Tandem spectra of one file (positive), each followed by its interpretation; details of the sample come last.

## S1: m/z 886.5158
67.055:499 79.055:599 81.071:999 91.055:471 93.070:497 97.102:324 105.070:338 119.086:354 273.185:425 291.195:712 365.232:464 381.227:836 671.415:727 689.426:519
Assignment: Ion C45H76NO16+, likely [M+NH4]+ of C45H72O16; structure open. (p = 0.78). CE 27.5.
Peak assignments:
m/z 689.426 C39H61O10+ loss of C6H15NO6
m/z 381.227 C21H33O6+
m/z 365.232 C21H33O5+
m/z 291.195 C18H27O3+
m/z 273.185 C18H25O2+
m/z 119.086 C9H11+
m/z 105.070 C8H9+
m/z 97.102 C7H13+
m/z 93.070 C7H9+
m/z 91.055 C7H7+
m/z 81.071 C6H9+
m/z 79.055 C6H7+
m/z 67.055 C5H7+

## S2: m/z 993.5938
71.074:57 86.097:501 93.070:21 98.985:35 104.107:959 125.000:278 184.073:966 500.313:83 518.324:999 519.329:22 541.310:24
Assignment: By mass alone: 104.107 C5H14NO+, 86.097 C5H12N+. Commonly read as 104.107 (choline), though other structures fit. CE 27.5.

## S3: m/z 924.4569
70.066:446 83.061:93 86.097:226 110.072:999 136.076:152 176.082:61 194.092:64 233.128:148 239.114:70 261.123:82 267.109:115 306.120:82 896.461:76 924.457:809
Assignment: By mass alone: 136.076 C8H10NO+, 110.072 C5H8N3+, 86.097 C5H12N+, 83.061 C4H7N2+. Commonly read as 136.076 (tyrosine immonium), 110.072 (histidine immonium), 86.097 (leucine or isoleucine immonium), though other structures fit. CE 27.5.

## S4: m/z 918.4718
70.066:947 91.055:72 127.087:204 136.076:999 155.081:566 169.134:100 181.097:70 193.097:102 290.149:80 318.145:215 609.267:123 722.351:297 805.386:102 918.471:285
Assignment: Ion formula probably C46H64N9O11+. (p = 0.67). CE 27.5.
Peak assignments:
m/z 918.471 precursor
m/z 722.351 C36H48N7O9+ loss of C10H16N2O2
m/z 609.267 C30H37N6O8+
m/z 318.145 C16H20N3O4+
m/z 290.149 C15H20N3O3+
m/z 193.097 C10H13N2O2+
m/z 181.097 C9H13N2O2+
m/z 169.134 C9H17N2O+
m/z 155.081 C7H11N2O2+
m/z 136.076 C8H10NO+
m/z 127.087 C6H11N2O+
m/z 91.055 C7H7+
m/z 70.066 C4H8N+

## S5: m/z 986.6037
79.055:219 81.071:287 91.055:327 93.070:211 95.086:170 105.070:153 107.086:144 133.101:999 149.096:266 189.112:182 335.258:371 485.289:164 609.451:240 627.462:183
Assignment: By mass alone: 149.096 C10H13O+, 133.101 C10H13+, 107.086 C8H11+, 105.070 C8H9+, 95.086 C7H11+, 93.070 C7H9+, 91.055 C7H7+. Commonly read as 91.055 (benzyl or tropylium), though other structures fit. CE 27.5.

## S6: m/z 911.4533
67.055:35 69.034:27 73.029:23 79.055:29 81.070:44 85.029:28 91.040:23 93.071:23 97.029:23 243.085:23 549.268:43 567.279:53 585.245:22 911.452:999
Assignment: By mass alone: 81.070 C6H9+. CE 27.5.

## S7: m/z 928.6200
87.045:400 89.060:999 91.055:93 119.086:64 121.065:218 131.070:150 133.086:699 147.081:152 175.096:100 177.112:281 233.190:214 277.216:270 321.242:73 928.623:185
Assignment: Tentatively CC(C)(C)CC(C)(C)c1ccc(OCCOCCOCCOCCOCCOCCOCCOCCOCCOCCOCCOCCOCCOCCOCCOCCO)cc1 or a related isomer (C46H86O17, [M+NH4]+). (p = 0.51). CE 27.5.
Ranked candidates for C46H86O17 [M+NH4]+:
0.32 CC(C)(C)CC(C)(C)c1ccc(OCCOCCOCCOCCOCCOCCOCCOCCOCCOCCOCCOCCOCCOCCOCCOCCO)cc1
0.14 CCCCCCCCc1ccc(OCCOCCOCCOCCOCCOCCOCCOCCOCCOCCOCCOCCOCCOCCOCCOCCO)cc1
0.54 other
Peak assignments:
m/z 928.623 precursor
m/z 321.242 C20H33O3+
m/z 277.216 C18H29O2+
m/z 233.190 C16H25O+
m/z 177.112 C8H17O4+
m/z 175.096 C8H15O4+
m/z 147.081 C10H11O+
m/z 133.086 C6H13O3+
m/z 131.070 C6H11O3+
m/z 121.065 C8H9O+
m/z 119.086 C9H11+
m/z 91.055 C7H7+
m/z 89.060 C4H9O2+
m/z 87.045 C4H7O2+

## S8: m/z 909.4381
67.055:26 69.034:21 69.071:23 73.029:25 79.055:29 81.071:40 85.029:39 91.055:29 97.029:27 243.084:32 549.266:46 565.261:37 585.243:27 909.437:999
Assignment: By mass alone: 97.029 C5H5O2+, 91.055 C7H7+. Commonly read as 91.055 (benzyl or tropylium), though other structures fit. CE 27.5.

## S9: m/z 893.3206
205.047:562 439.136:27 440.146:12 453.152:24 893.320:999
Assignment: Ion formula probably C44H54NaO18+. (p = 0.67). CE 27.5.
Ranked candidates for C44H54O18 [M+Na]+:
0.14 COc1cc(C(O)C(CO)Oc2c(OC)cc(C3OCC4C(c5cc(OC)c(OC(CO)C(O)c6cc(OC)c(O)c(OC)c6)c(OC)c5)OCC34)cc2OC)cc(OC)c1O (in silico)
0.86 other
Peak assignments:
m/z 893.320 precursor
m/z 453.152 C23H26NaO8+
m/z 439.136 C22H24NaO8+
m/z 205.047 C9H10NaO4+

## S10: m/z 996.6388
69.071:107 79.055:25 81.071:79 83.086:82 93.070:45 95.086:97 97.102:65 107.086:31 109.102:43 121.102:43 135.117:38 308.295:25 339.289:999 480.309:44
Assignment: By mass alone: 97.102 C7H13+, 95.086 C7H11+. CE 27.5.

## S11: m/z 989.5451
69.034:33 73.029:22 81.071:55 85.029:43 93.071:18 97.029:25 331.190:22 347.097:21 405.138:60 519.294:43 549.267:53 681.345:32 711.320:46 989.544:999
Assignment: Ion formula probably C51H82NaO17+. (p = 0.62). CE 27.5.
Peak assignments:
m/z 989.544 precursor
m/z 711.320 C33H52NaO15+
m/z 681.345 C33H54NaO13+
m/z 549.267 C27H42NaO10+
m/z 519.294 C27H44NaO8+
m/z 405.138 C15H26NaO11+
m/z 347.097 C14H19O10+
m/z 331.190 C20H27O4+
m/z 97.029 C5H5O2+
m/z 93.071 C7H9+
m/z 85.029 C4H5O2+
m/z 81.071 C6H9+
m/z 73.029 C3H5O2+
m/z 69.034 C4H5O+

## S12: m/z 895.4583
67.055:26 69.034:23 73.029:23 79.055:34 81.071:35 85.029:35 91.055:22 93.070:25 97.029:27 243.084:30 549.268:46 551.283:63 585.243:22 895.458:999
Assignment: By mass alone: 97.029 C5H5O2+, 93.070 C7H9+. CE 27.5.

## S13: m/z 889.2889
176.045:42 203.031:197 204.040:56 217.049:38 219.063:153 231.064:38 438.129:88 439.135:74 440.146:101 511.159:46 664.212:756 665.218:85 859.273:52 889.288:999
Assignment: Ion C44H50NaO18+, likely [M+Na]+ of C44H50O18; structure open. Class: Furanoid lignans. (p = 0.80). CE 27.5.
Ranked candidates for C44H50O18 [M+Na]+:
0.20 COc1cc(C(=O)C(CO)Oc2c(OC)cc(C3OCC4C(c5cc(OC)c(OC(CO)C(=O)c6cc(OC)c(O)c(OC)c6)c(OC)c5)OCC34)cc2OC)cc(OC)c1O (in silico)
0.80 other
Peak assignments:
m/z 889.288 precursor
m/z 664.212 C33H37NaO13+•
m/z 511.159 C25H28NaO10+
m/z 439.135 C31H19O3+
m/z 438.129 C22H23NaO8+•
m/z 231.064 C11H12NaO4+
m/z 219.063 C10H12NaO4+
m/z 203.031 C9H8NaO4+

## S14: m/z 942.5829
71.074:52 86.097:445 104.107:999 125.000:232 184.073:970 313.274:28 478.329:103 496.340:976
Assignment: By mass alone: 104.107 C5H14NO+, 86.097 C5H12N+. Commonly read as 104.107 (choline), though other structures fit. CE 27.5.

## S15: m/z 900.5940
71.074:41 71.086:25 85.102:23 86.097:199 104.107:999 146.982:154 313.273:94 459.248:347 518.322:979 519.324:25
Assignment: By mass alone: 104.107 C5H14NO+, 86.097 C5H12N+. Commonly read as 104.107 (choline), though other structures fit. CE 27.5.

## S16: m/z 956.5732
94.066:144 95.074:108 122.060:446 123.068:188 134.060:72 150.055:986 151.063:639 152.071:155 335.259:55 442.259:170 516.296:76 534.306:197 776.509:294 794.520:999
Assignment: Losses from the precursor: C6H10O5 to 794.520, C6H12O6 to 776.509. By mass alone: 152.071 C8H10NO2+, 122.060 C7H8NO+, 94.066 C6H8N+. CE 27.5.

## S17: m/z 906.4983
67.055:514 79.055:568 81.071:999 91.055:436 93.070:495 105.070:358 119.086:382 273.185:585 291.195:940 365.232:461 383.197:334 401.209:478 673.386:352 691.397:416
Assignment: By mass alone: 119.086 C9H11+, 105.070 C8H9+, 93.070 C7H9+, 91.055 C7H7+. Commonly read as 91.055 (benzyl or tropylium), though other structures fit. CE 27.5.

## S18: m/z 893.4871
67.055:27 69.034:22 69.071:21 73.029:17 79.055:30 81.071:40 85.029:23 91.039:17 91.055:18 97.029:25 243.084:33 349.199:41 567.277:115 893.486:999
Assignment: Ion formula probably C45H74NaO16+. (p = 0.63). CE 27.5.
Peak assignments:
m/z 893.486 precursor
m/z 567.277 C27H44NaO11+
m/z 349.199 C18H30NaO5+
m/z 243.084 C9H16NaO6+
m/z 97.029 C5H5O2+
m/z 91.055 C7H7+
m/z 91.039 C3H7O3+
m/z 85.029 C4H5O2+
m/z 81.071 C6H9+
m/z 79.055 C6H7+
m/z 73.029 C3H5O2+
m/z 69.071 C5H9+
m/z 69.034 C4H5O+
m/z 67.055 C5H7+

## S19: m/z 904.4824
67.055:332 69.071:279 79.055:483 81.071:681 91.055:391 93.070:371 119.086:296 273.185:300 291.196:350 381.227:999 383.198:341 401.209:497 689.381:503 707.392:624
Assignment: By mass alone: 119.086 C9H11+, 93.070 C7H9+, 91.055 C7H7+. Commonly read as 91.055 (benzyl or tropylium), though other structures fit. CE 27.5.

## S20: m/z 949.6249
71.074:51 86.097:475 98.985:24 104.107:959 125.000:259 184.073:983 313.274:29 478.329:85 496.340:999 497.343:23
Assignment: By mass alone: 104.107 C5H14NO+, 86.097 C5H12N+. Commonly read as 104.107 (choline), though other structures fit. CE 27.5.

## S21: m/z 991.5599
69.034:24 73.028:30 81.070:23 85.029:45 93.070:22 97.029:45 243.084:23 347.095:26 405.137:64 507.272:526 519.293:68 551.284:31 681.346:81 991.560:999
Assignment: By mass alone: 97.029 C5H5O2+, 85.029 C4H5O2+, 73.028 C3H5O2+. CE 27.5.

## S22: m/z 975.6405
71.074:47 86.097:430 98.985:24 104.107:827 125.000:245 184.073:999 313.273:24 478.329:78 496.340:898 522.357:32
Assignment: By mass alone: 104.107 C5H14NO+, 86.097 C5H12N+. Commonly read as 104.107 (choline), though other structures fit. CE 27.5.

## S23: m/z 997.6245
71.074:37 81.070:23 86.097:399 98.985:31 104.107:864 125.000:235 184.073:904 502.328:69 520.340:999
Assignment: By mass alone: 104.107 C5H14NO+, 86.097 C5H12N+. Commonly read as 104.107 (choline), though other structures fit. CE 27.5.

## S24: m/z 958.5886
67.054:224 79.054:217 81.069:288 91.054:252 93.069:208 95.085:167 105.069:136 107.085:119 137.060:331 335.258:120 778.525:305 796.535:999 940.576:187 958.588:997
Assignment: Ion C53H84NO14+, likely [M+H]+ of C53H83NO14; structure open. (p = 0.78). CE 27.5.
Peak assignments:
m/z 958.588 precursor
m/z 778.525 C47H72NO8+ loss of C6H12O6
m/z 335.258 C21H35O3+
m/z 137.060 C8H9O2+
m/z 105.069 C8H9+
m/z 95.085 C7H11+
m/z 93.069 C7H9+
m/z 91.054 C7H7+
m/z 81.069 C6H9+
m/z 79.054 C6H7+
m/z 67.054 C5H7+

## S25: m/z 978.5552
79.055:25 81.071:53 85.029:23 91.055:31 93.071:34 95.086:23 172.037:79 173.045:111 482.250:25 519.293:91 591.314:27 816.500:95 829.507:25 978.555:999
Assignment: By mass alone: 173.045 C7H9O5+, 95.086 C7H11+, 93.071 C7H9+, 91.055 C7H7+, 85.029 C4H5O2+. Commonly read as 91.055 (benzyl or tropylium), though other structures fit. CE 27.5.

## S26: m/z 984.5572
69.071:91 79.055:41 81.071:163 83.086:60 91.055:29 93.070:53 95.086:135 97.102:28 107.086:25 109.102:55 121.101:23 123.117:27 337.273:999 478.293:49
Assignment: By mass alone: 109.102 C8H13+, 95.086 C7H11+, 93.070 C7H9+, 83.086 C6H11+. CE 27.5.

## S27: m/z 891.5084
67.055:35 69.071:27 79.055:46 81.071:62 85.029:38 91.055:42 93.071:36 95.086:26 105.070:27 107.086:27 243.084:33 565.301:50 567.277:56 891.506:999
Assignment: By mass alone: 107.086 C8H11+, 105.070 C8H9+, 95.086 C7H11+, 91.055 C7H7+, 85.029 C4H5O2+, 81.071 C6H9+, 79.055 C6H7+. Commonly read as 91.055 (benzyl or tropylium), though other structures fit. CE 27.5.

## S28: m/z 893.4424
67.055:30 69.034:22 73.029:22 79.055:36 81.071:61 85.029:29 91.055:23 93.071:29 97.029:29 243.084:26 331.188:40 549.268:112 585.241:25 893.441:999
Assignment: By mass alone: 91.055 C7H7+, 85.029 C4H5O2+, 79.055 C6H7+. Commonly read as 91.055 (benzyl or tropylium), though other structures fit. CE 27.5.

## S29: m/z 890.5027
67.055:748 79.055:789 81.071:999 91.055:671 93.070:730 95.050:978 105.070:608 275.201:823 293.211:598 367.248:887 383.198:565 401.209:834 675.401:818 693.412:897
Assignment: By mass alone: 105.070 C8H9+, 95.050 C6H7O+, 93.070 C7H9+, 91.055 C7H7+. Commonly read as 91.055 (benzyl or tropylium), though other structures fit. CE 27.5.

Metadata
Source given for the study: Sagittaria trifolia
Acquired on: Q Exactive
Dataset: Reference metabolome of Sagittaria trifolia, several tissues, redundant spectra removed
